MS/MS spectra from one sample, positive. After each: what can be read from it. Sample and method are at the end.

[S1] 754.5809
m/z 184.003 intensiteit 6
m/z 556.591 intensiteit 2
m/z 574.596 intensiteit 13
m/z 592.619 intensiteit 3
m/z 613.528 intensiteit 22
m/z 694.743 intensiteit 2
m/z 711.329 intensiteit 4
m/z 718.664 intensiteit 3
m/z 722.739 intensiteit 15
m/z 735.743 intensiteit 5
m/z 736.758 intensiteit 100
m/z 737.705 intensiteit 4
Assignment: Best ion formula, uncertain: C43H80NO9+. Another ion of the same compound would help confirm this. Much of the strong signal is not assigned to this ion. RT = 19.9 min

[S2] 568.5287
m/z 95.085 intensiteit 2
m/z 244.226 intensiteit 17 = C14H30NO2+
m/z 306.315 intensiteit 26 = C21H40N+
m/z 324.325 intensiteit 34 = C21H42NO+
m/z 342.336 intensiteit 2
m/z 532.508 intensiteit 12 = C35H66NO2+ (2 H2O lost)
m/z 550.518 intensiteit 100 = C35H68NO3+ (H2O lost)
Assignment: A weak lead: Cer 35:1;O3, C35H69NO4, [M+H]+. RT = 19.8 min

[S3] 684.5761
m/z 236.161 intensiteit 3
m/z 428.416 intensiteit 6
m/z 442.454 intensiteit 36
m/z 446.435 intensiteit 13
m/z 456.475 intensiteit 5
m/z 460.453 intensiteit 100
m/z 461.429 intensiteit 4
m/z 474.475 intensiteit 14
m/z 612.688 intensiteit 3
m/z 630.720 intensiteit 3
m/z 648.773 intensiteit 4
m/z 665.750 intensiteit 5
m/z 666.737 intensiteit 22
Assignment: The ion is C40H78NO7+. A better scan would help confirm this. RT = 19.7 min

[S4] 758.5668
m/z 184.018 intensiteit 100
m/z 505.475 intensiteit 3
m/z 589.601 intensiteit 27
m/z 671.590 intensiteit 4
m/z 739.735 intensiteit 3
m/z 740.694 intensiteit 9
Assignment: The ion is C42H81NO8P+. A better scan would help confirm this. Much of the strong signal is not assigned to this ion. RT = 19.9 min

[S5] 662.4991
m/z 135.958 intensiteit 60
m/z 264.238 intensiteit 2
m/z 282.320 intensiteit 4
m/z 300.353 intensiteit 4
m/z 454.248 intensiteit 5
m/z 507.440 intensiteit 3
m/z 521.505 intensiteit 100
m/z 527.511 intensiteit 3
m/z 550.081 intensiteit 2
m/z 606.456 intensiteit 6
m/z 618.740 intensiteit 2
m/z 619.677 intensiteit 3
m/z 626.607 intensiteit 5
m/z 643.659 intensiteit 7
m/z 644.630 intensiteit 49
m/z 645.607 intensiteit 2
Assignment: Likely inorganic or metal-containing ion. A better scan would help confirm this. RT = 20.0 min

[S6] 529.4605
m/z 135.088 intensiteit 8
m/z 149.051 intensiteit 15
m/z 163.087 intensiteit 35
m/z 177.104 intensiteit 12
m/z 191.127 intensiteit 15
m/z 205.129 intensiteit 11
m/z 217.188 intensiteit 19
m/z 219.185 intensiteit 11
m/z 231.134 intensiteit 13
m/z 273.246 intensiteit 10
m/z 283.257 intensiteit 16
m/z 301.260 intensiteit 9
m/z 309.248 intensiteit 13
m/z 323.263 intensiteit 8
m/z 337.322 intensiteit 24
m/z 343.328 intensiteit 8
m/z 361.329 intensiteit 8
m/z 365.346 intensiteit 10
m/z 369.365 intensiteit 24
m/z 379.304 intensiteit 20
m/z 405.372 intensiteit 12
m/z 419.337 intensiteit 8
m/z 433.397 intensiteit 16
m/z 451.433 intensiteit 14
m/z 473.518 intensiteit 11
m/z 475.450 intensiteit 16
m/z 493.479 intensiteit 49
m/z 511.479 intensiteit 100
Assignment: The ion is C35H61O3+. A better scan would help confirm this. Much of the strong signal is not assigned to this ion. RT = 19.8 min

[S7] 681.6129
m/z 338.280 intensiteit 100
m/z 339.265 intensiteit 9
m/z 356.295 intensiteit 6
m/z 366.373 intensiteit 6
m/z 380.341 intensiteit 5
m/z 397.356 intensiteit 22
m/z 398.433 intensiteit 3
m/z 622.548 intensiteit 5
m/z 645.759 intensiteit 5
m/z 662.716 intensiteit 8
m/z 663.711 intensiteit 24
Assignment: Formula candidates: C41H81N2O5+ 0.38. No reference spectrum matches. RT = 19.9 min

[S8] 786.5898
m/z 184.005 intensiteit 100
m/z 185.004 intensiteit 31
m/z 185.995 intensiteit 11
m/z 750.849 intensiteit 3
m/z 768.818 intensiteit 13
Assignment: Best ion formula, uncertain: C44H83NO8P+. The selected precursor is its M+2 isotope peak. RT = 19.7 min

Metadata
Source given for the study: soil microbial community
Mass spectrometer: LTQ Orbitrap Velos Pro
Study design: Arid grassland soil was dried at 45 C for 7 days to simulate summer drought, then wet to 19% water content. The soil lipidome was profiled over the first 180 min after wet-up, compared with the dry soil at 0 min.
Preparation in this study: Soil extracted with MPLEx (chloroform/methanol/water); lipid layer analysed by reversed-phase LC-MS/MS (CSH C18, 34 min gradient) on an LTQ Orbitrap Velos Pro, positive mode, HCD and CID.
Material: arid grassland soil
Method: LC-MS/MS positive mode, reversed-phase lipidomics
Time: 10 min after wet-up
Treatment: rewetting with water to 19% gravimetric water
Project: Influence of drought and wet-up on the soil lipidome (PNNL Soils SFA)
Keywords: soil lipidomics, drought, wet-up
